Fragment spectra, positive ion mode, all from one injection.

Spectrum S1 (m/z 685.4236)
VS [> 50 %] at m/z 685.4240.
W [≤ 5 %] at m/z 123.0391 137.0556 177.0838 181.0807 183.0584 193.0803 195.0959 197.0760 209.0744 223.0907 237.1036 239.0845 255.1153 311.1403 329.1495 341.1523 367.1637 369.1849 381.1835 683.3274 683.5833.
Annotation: Best ion formula, uncertain: C42H63NaO4P+. Another ion of the same compound would help confirm this. Elutes at 661 s.

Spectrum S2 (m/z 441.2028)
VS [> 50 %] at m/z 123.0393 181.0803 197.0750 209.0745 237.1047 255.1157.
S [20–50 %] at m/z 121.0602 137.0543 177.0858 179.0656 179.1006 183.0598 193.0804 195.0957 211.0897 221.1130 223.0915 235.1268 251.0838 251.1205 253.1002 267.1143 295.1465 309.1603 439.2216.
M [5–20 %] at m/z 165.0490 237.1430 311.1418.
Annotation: Likely formula C20H34O9 ([M+Na]+, ion C20H34NaO9+). This scan alone may not settle the call. Elutes at 649 s.
Assigned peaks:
311.1418 C14H24NaO6+
295.1465 C14H24NaO5+
253.1002 C11H18NaO5+
237.1430 C12H22NaO3+
235.1268 C12H20NaO3+
223.0915 C10H16NaO4+
221.1130 C11H18NaO3+
197.0750 C8H14NaO4+
193.0804 C9H14NaO3+
183.0598 C7H12NaO4+
179.0656 C8H12NaO3+
177.0858 C9H14NaO2+
123.0393 C5H8NaO2+
121.0602 C6H10NaO+

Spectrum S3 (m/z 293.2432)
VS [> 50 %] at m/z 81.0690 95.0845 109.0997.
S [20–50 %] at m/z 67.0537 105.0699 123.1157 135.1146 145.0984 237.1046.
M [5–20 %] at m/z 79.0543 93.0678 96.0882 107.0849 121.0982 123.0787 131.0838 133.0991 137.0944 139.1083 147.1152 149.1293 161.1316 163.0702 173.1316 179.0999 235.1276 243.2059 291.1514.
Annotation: Likely formula C19H32O2 ([M+H]+, ion C19H33O2+). Class: Fatty Acyls. Elutes at 515 s.
Assigned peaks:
161.1316 C12H17+
147.1152 C11H15+
145.0984 C11H13+
137.0944 C9H13O+
135.1146 C10H15+
133.0991 C10H13+
131.0838 C10H11+
123.1157 C9H15+
123.0787 C8H11O+
109.0997 C8H13+
107.0849 C8H11+
105.0699 C8H9+
95.0845 C7H11+
93.0678 C7H9+
81.0690 C6H9+
79.0543 C6H7+
67.0537 C5H7+

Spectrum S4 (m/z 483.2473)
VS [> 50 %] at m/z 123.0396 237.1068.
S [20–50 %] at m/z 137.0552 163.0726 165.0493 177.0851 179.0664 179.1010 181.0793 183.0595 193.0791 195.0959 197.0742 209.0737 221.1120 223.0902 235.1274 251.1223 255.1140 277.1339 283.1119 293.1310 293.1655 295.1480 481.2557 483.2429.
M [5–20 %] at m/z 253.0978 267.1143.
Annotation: Best ion formula, uncertain: C23H40NaO9+. This scan alone may not settle the call. Elutes at 658 s.
Assigned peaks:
295.1480 C14H24NaO5+
293.1310 C14H22NaO5+
283.1119 C12H20NaO6+
251.1223 C12H20NaO4+
237.1068 C11H18NaO4+
235.1274 C12H20NaO3+
223.0902 C10H16NaO4+
221.1120 C11H18NaO3+
195.0959 C9H16NaO3+
179.0664 C8H12NaO3+
165.0493 C7H10NaO3+
137.0552 C6H10NaO2+
123.0396 C5H8NaO2+

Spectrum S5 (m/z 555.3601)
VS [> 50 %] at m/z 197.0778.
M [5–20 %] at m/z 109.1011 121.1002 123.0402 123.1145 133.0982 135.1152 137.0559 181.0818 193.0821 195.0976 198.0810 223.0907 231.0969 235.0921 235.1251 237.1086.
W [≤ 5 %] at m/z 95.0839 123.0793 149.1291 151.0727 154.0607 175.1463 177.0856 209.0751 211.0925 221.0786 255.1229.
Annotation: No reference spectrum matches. Ranked ion formulas (unconfirmed): C29H51N2O8+ (score 0.45, explains 94%). Low-mass fragments fit 109.1011 C8H13+. Elutes at 523 s.

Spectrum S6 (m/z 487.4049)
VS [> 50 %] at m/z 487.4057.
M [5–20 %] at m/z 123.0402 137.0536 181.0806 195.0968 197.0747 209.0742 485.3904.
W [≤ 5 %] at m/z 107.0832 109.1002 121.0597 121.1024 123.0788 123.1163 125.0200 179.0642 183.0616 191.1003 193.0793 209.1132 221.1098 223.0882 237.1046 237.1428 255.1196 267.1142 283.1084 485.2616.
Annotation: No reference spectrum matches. Formula: undetermined. Low-mass fragments fit 121.1024 C9H13+. Elutes at 561 s.

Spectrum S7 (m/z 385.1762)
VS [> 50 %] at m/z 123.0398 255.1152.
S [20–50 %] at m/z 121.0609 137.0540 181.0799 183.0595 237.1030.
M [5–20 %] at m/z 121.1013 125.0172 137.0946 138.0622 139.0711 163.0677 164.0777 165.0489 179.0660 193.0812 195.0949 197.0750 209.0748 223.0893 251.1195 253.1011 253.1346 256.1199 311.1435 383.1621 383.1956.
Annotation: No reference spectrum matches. Ranked ion formulas (unconfirmed): C18H29N2O5S+ (score 0.12, explains 96%). Neutral losses: C5H8O4 to 253.1346. Low-mass fragments fit 121.1013 C9H13+. Elutes at 622 s.

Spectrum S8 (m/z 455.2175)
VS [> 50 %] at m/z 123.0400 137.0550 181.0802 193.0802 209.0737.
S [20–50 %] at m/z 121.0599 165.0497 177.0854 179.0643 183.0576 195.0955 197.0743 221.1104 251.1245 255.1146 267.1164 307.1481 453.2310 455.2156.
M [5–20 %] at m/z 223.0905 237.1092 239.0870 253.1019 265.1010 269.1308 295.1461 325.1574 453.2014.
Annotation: Best ion formula, uncertain: C21H36NaO9+. This scan alone may not settle the call. Elutes at 667 s.

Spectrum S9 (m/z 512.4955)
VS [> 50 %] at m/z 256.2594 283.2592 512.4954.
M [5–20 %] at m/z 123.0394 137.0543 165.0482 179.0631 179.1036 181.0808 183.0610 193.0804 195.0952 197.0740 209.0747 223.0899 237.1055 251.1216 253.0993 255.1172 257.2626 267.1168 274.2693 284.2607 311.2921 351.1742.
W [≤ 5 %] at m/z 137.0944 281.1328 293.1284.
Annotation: Best ion formula, uncertain: C32H66NO3+. This scan alone may not settle the call. Elutes at 547 s.
Assigned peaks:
512.4954 C32H66NO3+ precursor
311.2921 C20H39O2+
283.2592 C18H35O2+
274.2693 C16H36NO2+
256.2594 C16H34NO+
137.0944 C9H13O+

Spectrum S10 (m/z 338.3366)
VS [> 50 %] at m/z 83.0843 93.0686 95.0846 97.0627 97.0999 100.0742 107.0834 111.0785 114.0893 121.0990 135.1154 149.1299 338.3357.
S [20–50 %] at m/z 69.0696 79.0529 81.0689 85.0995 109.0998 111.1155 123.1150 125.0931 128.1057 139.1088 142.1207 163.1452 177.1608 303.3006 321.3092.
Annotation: Best ion formula, uncertain: C22H44NO+. Elutes at 553 s.
Assigned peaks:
303.3006 C22H39+ (loss of H2O + NH3)
177.1608 C13H21+
163.1452 C12H19+
149.1299 C11H17+
142.1207 C8H16NO+
135.1154 C10H15+
128.1057 C7H14NO+
123.1150 C9H15+
121.0990 C9H13+
114.0893 C6H12NO+
111.1155 C8H15+
111.0785 C7H11O+
109.0998 C8H13+
107.0834 C8H11+
100.0742 C5H10NO+
97.0999 C7H13+
97.0627 C6H9O+
95.0846 C7H11+
93.0686 C7H9+
85.0995 C6H13+
83.0843 C6H11+
81.0689 C6H9+
79.0529 C6H7+
69.0696 C5H9+

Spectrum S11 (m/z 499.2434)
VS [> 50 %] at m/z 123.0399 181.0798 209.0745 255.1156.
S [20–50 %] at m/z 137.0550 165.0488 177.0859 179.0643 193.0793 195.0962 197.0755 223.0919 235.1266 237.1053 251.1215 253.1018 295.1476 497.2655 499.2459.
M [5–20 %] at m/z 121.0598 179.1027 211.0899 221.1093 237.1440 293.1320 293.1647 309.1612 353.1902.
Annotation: Best ion formula, uncertain: C23H40NaO10+. This scan alone may not settle the call. Elutes at 676 s.
Assigned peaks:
499.2459 C23H40NaO10+ precursor
353.1902 C17H30NaO6+
295.1476 C14H24NaO5+
293.1320 C14H22NaO5+
251.1215 C12H20NaO4+
237.1440 C12H22NaO3+
235.1266 C12H20NaO3+
223.0919 C10H16NaO4+
197.0755 C8H14NaO4+
195.0962 C9H16NaO3+
179.1027 C9H16NaO2+
177.0859 C9H14NaO2+
137.0550 C6H10NaO2+
123.0399 C5H8NaO2+
121.0598 C6H10NaO+

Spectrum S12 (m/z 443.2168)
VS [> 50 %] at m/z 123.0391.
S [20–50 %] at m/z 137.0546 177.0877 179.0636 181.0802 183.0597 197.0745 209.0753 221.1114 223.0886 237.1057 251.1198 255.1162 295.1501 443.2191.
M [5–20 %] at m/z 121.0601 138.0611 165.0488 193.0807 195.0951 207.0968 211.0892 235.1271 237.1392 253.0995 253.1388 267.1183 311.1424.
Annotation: Best ion formula, uncertain: C20H36NaO9+. Another ion of the same compound would help confirm this. Elutes at 643 s.
Assigned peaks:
443.2191 C20H36NaO9+ precursor
311.1424 C14H24NaO6+
295.1501 C14H24NaO5+
267.1183 C12H20NaO5+
255.1162 C11H20NaO5+
253.1388 C12H22NaO4+
237.1057 C11H18NaO4+
235.1271 C12H20NaO3+
221.1114 C11H18NaO3+
209.0753 C9H14NaO4+
207.0968 C10H16NaO3+
193.0807 C9H14NaO3+
183.0597 C7H12NaO4+
177.0877 C9H14NaO2+
123.0391 C5H8NaO2+
121.0601 C6H10NaO+

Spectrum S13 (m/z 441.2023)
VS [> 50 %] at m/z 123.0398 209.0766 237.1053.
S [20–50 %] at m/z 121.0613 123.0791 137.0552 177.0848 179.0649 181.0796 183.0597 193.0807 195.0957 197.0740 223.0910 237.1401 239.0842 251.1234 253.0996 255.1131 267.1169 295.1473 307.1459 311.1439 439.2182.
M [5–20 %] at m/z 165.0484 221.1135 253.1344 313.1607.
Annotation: Likely formula C20H34O9 ([M+Na]+, ion C20H34NaO9+). This scan alone may not settle the call. Elutes at 618 s.
Assigned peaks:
295.1473 C14H24NaO5+
267.1169 C12H20NaO5+
223.0910 C10H16NaO4+
209.0766 C9H14NaO4+
193.0807 C9H14NaO3+
183.0597 C7H12NaO4+
179.0649 C8H12NaO3+
137.0552 C6H10NaO2+
123.0398 C5H8NaO2+
121.0613 C6H10NaO+

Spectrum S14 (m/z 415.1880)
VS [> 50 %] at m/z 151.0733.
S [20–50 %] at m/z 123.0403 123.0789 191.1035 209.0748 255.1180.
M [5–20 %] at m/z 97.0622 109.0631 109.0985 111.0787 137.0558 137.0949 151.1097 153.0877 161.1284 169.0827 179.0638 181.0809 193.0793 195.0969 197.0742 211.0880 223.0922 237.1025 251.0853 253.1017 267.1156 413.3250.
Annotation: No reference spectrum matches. Ranked ion formulas (unconfirmed): C19H31N2O6S+ (score 0.10, explains 100%). Elutes at 514 s.

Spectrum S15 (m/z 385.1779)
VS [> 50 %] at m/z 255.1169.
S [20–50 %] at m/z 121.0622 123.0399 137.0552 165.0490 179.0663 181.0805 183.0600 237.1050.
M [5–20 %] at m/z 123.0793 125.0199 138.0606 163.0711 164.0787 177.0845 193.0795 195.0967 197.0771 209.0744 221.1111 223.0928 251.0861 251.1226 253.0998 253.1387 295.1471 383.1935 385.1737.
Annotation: Best ion formula, uncertain: C17H30NaO8+. Elutes at 684 s.
Assigned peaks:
295.1471 C14H24NaO5+ (loss of C3H6O3)
255.1169 C11H20NaO5+
253.1387 C12H22NaO4+
251.1226 C12H20NaO4+
251.0861 C11H16NaO5+
223.0928 C10H16NaO4+
221.1111 C11H18NaO3+
197.0771 C8H14NaO4+
195.0967 C9H16NaO3+
183.0600 C7H12NaO4+
181.0805 C8H14NaO3+
179.0663 C8H12NaO3+
163.0711 C8H12NaO2+
137.0552 C6H10NaO2+
125.0199 C4H6NaO3+
123.0793 C8H11O+
123.0399 C5H8NaO2+

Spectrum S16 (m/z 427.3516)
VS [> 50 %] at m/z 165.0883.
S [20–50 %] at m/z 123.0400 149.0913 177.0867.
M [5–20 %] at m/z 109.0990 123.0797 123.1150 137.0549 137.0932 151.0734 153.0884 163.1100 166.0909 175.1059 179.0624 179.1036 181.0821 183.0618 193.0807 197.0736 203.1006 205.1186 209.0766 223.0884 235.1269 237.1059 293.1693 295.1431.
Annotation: The ion is C29H47O2+. This scan alone may not settle the call. Much of the strong signal is not assigned to this ion. Elutes at 494 s.

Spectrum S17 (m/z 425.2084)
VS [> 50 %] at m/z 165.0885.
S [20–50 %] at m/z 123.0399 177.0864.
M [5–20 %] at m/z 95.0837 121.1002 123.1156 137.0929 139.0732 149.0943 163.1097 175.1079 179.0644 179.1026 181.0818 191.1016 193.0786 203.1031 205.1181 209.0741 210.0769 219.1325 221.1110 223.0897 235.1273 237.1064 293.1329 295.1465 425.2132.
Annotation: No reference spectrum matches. Ranked ion formulas (unconfirmed): C17H33N2O10+ (score 0.13, explains 100%). Elutes at 492 s.

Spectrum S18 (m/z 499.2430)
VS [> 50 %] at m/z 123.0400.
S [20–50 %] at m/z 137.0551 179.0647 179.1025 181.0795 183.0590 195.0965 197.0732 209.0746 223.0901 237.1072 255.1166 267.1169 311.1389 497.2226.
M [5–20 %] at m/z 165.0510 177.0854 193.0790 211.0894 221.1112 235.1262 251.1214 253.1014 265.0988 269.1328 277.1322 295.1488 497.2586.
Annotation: Best ion formula, uncertain: C23H40NaO10+. This scan alone may not settle the call. Elutes at 612 s.
Assigned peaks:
251.1214 C12H20NaO4+
237.1072 C11H18NaO4+
221.1112 C11H18NaO3+
195.0965 C9H16NaO3+
179.1025 C9H16NaO2+
165.0510 C7H10NaO3+
137.0551 C6H10NaO2+
123.0400 C5H8NaO2+

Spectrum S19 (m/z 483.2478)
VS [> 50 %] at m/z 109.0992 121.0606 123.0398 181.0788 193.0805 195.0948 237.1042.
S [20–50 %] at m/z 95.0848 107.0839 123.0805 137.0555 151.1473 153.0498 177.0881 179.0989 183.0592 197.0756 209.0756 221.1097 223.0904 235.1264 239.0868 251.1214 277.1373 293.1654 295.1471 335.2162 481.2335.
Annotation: Best ion formula, uncertain: C23H40NaO9+. This scan alone may not settle the call. Elutes at 563 s.
Assigned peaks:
295.1471 C14H24NaO5+
277.1373 C14H22NaO4+
251.1214 C12H20NaO4+
235.1264 C12H20NaO3+
223.0904 C10H16NaO4+
209.0756 C9H14NaO4+
197.0756 C8H14NaO4+
193.0805 C9H14NaO3+
153.0498 C6H10NaO3+
151.1473 C11H19+
137.0555 C6H10NaO2+
123.0805 C8H11O+
123.0398 C5H8NaO2+
121.0606 C6H10NaO+
95.0848 C7H11+

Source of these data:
Species: Mus musculus
MS platform: maXis
Preparation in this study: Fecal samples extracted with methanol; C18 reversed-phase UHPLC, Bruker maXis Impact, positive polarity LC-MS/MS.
This injection: method: C18 RP-UHPLC, positive mode, maXis Impact; material: feces; extract: methanol
Study: SEED Mouse Fecal
Tags: mouse, fecal, SEED
MassIVE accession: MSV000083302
